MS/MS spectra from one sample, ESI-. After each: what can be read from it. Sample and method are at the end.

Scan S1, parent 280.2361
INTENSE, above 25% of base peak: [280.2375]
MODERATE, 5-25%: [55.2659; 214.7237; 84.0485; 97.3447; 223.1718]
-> Best ion formula, uncertain: C18H31O2-. The selected precursor is its M+1 isotope peak. Eluted at 4.5 min. Collision energy 30.

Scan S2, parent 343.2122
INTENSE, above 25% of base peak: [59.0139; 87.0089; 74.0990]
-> Composition C18H31O6-; not identified further. Estimated probability 0.93. The spectrum may be mixed. Eluted at 4.5 min. Collision energy 30.
Fragment ions: 59.0139 C2H3O2- | 87.0089 C3H3O3-

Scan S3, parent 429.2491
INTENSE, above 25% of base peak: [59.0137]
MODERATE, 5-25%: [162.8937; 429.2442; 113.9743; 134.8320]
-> Best ion formula, uncertain: C22H37O8-. Estimated probability 0.85. The spectrum may be mixed. Eluted at 4.6 min. Collision energy 30.
Fragment ions: 59.0137 C2H3O2-

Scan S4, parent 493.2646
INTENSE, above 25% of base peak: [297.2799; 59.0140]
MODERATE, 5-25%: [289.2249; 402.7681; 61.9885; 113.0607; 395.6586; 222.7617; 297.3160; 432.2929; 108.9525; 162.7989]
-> Best ion formula, uncertain: C23H41O11-. This ion alone may not settle the call. Estimated probability 0.68. The spectrum may be mixed. Eluted at 4.6 min. Collision energy 30.
Fragment ions: 59.0140 C2H3O2- | 113.0607 C6H9O2- | 297.2799 C19H37O2- (loss of C4H4O9)

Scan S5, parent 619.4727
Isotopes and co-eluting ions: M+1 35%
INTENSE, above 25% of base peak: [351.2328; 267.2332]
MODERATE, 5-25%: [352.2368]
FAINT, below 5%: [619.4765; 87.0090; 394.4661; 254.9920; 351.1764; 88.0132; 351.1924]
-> Tentative formulas, best first: C41H63O4- 0.85. If right, neutral C41H64O4, [M-H]-. Under C41H63O4-: assigned ions: 351.2328 C24H31O2-, 267.2332 C17H31O2-. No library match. Eluted at 4.6 min. Collision energy 30.

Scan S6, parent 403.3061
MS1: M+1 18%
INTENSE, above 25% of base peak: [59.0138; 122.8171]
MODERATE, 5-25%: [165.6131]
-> Composition C22H43O6-; not identified further. A better scan would help confirm this. Estimated probability 0.96. Eluted at 4.7 min. Collision energy 30.
Fragment ions: 59.0138 C2H3O2-

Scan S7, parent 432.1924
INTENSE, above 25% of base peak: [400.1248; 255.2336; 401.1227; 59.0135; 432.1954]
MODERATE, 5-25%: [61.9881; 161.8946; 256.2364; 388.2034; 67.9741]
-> No formula scored well. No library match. The spectrum may be mixed. Eluted at 4.9 min. Collision energy 30.

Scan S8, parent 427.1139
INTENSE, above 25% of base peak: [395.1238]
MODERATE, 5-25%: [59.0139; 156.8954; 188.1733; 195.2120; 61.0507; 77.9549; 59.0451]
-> Tentative formulas, best first: C21H19N2O8- 0.16. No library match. Eluted at 4.9 min. Collision energy 30.

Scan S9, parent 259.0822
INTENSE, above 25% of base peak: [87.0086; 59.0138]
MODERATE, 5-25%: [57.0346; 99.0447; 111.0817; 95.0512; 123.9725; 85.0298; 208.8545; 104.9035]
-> No formula scored well. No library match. The spectrum may be mixed. Eluted at 4.9 min. Collision energy 30.

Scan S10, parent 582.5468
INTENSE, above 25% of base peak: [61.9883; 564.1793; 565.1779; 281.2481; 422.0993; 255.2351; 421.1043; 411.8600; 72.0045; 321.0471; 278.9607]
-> Best ion formula, uncertain: C36H72NO4-. Some main peaks are unassigned, so the spectrum may be mixed. Eluted at 4.9 min. Collision energy 30.

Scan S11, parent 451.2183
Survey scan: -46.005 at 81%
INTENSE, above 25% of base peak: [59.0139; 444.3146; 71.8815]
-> Composition C20H35O11-; not identified further. This ion alone may not settle the call. Eluted at 4.9 min. Collision energy 30.

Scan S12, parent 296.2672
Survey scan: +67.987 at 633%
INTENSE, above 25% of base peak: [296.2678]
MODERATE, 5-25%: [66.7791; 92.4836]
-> Best ion formula, uncertain: C19H35O2-. The selected precursor is its M+1 isotope peak. Eluted at 5.0 min. Collision energy 30.

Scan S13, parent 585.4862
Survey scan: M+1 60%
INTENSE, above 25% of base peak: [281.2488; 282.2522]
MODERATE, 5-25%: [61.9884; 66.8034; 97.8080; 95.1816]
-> Composition C36H66NaO4-; not identified further. This ion alone may not settle the call. Eluted at 5.0 min. Collision energy 30.

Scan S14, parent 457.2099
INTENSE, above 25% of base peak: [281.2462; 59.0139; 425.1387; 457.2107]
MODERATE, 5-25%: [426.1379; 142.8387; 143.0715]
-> No formula scored well. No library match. The spectrum may be mixed. Eluted at 5.0 min. Collision energy 30.

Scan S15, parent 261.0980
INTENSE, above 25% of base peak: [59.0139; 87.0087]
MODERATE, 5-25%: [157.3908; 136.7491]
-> Best ion formula, uncertain: C11H17O7-. Estimated probability 0.80. Eluted at 5.0 min. Collision energy 30.
Fragment ions: 59.0139 C2H3O2- | 87.0087 C3H3O3- (loss of C8H14O4)
Chance of each structure for C10H16O5 [M+HCOO]-: Decarestrictine D, CC1CC(O)C=CC(O)C(O)CC(=O)O1 (22%) | none of these (78%)

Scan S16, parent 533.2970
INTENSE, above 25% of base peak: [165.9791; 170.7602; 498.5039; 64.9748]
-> Composition C26H45O11-; not identified further. A better scan would help confirm this. Some main peaks are unassigned, so the spectrum may be mixed. The spectrum may be mixed. Eluted at 5.1 min. Collision energy 30.

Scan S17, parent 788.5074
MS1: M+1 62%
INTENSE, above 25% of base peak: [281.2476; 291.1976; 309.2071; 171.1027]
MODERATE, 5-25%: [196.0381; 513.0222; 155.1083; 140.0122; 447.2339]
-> No formula scored well. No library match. Eluted at 5.1 min. Collision energy 30.

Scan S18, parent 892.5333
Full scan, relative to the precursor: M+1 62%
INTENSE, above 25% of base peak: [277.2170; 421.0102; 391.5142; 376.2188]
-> Best ion formula, uncertain: C48H79NO12P-. Class: Glycerophospholipids. Estimated probability 0.66. Eluted at 5.1 min. Collision energy 30.
Fragment ions: 277.2170 C18H29O2- | 376.2188 C29H28-•

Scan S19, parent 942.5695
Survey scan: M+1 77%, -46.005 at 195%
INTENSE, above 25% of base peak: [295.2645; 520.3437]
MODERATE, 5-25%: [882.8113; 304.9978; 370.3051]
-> Best ion formula, uncertain: C49H85NO14P-. This ion alone may not settle the call. Estimated probability 0.59. Eluted at 5.3 min. Collision energy 30.
Fragment ions: 295.2645 C19H35O2-

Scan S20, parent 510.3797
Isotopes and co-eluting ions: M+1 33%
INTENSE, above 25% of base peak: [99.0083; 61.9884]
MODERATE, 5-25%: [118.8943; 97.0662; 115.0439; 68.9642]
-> Tentative formulas, best first: C29H52NO6- 0.88. Under C29H52NO6-: assigned ions: 99.0083 C4H3O3-, 97.0662 C6H9O-. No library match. Eluted at 5.3 min. Collision energy 30.

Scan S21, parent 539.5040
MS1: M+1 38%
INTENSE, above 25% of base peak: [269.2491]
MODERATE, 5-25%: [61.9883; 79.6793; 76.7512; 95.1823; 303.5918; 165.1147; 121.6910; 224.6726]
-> Composition C34H67O4-; not identified further. Estimated probability 0.98. Eluted at 5.3 min. Collision energy 30.
Fragment ions: 269.2491 C17H33O2-

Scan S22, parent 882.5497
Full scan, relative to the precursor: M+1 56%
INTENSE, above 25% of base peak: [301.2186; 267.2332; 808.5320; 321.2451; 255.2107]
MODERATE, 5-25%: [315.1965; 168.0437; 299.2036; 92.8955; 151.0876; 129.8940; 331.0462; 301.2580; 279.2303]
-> Best ion formula, uncertain: C47H81NO12P-. Estimated probability 0.51. Eluted at 5.3 min. Collision energy 30.
Fragment ions: 168.0437 C4H11NO4P- | 267.2332 C17H31O2- | 315.1965 C20H27O3- | 331.0462 C16H11O8-

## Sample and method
Organism or sample type: Caenorhabditis elegans
Instrument: Thermo Orbitrap ID-X Tribrid
Time: day 1 adult
Medium: NGM plates with OP50, 51 mM NaCl
Method: negative mode lipidomics, C18
Material: whole worms (day 1 adults)
Genotype: wild type
Sample metadata: sample source: C.Elegans tissue
Project: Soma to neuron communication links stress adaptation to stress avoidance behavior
